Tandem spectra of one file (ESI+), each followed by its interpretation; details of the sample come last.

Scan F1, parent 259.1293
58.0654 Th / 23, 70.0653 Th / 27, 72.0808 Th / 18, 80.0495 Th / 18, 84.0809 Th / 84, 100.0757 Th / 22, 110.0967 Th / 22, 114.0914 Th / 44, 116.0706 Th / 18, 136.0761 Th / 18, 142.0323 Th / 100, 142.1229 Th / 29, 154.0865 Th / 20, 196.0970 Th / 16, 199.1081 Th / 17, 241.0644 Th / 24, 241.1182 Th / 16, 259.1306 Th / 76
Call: Losses from the precursor: H2O to 241.1182, C2H4O2 to 199.1081. Fragments with one fitting formula: 154.0865 C8H12NO2+, 142.1229 C8H16NO+, 136.0761 C8H10NO+, 116.0706 C5H10NO2+, 114.0914 C6H12NO+, 110.0967 C7H12N+, 100.0757 C5H10NO+, 84.0809 C5H10N+, 80.0495 C5H6N+, 72.0808 C4H10N+, 70.0653 C4H8N+, 58.0654 C3H8N+. Often a marker: 136.0761 (tyrosine immonium), 84.0809 (lysine or pipecolate immonium), 70.0653 (proline immonium); isomers are possible. Eluted at 1.6 min.

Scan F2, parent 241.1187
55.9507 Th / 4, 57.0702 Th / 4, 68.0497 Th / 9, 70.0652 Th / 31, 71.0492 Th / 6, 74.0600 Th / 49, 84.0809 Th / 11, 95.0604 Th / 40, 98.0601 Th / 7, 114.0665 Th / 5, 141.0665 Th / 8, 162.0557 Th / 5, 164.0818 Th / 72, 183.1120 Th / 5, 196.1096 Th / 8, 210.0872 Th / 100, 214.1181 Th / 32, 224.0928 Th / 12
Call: Losses from the precursor: NH3 to 224.0928, C6H10O4 to 95.0604. Fragments with one fitting formula: 98.0601 C5H8NO+, 95.0604 C5H7N2+, 84.0809 C5H10N+, 74.0600 C3H8NO+, 71.0492 C4H7O+, 70.0652 C4H8N+, 68.0497 C4H6N+. Often a marker: 70.0652 (proline immonium); isomers are possible. Eluted at 1.7 min.

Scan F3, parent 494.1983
70.0651 Th / 7 <C4H8N+>, 84.0444 Th / 51 <C4H6NO+>, 84.0808 Th / 11 <C5H10N+>, 96.0442 Th / 14 <C5H6NO+>, 98.0599 Th / 7 <C5H8NO+>, 102.0550 Th / 16 <C4H8NO2+>, 109.0285 Th / 7 <C6H5O2+>, 116.0707 Th / 13 <C5H10NO2+>, 126.0549 Th / 39 <C6H8NO2+>, 130.0498 Th / 16 <C5H8NO3+>, 138.0549 Th / 100 <C7H8NO2+>, 144.0654 Th / 24 <C6H10NO3+>, 148.0604 Th / 64 <C5H10NO4+>, 168.0655 Th / 9 <C8H10NO3+>, 186.0762 Th / 10 <C8H12NO4+>, 291.1181 Th / 20 <C11H19N2O7+>, 301.1391 Th / 11 <C13H21N2O6+>, 329.1324 Th / 15
Call: [M+H]+ of C19H31N3O12; a weak lead is CC(=O)NC1C(O)OC(CO)C(O)C1OC(C)C(=O)NC(C)C(=O)NC(CCC(=O)O)C(=O)O or something close to it. Estimated probability 0.59. Eluted at 1.4 min.
Candidates for C19H31N3O12 [M+H]+, with the chance of each: 59% CC(=O)NC1C(O)OC(CO)C(O)C1OC(C)C(=O)NC(C)C(=O)NC(CCC(=O)O)C(=O)O; 41% something else

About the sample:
Species: Mus musculus
Instrument: Q Exactive
Study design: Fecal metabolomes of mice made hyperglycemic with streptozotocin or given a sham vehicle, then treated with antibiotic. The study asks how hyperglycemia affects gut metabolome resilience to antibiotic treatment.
Material: feces
Method: Q Exactive
Strain: C57BL/6J
Project: Hyperglycemic Gut Antibiotic Resilience
